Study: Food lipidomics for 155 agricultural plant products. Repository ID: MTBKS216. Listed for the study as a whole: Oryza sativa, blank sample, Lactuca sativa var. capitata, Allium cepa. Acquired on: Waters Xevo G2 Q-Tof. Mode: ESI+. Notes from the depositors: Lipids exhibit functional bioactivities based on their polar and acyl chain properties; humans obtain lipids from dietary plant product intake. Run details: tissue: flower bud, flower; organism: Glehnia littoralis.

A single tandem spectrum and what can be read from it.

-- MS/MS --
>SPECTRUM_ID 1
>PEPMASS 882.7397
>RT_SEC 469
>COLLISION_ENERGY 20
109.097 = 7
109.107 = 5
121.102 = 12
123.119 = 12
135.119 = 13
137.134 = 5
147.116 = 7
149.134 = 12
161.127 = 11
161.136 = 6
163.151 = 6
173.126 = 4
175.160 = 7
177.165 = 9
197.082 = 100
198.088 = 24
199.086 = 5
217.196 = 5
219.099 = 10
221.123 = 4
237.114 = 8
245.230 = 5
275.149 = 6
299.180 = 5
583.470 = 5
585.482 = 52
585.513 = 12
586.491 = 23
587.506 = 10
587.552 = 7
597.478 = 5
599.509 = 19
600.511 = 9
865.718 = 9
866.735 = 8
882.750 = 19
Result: Small ions: 149.134 C11H17+, 123.119 C9H15+, 121.102 C9H13+.
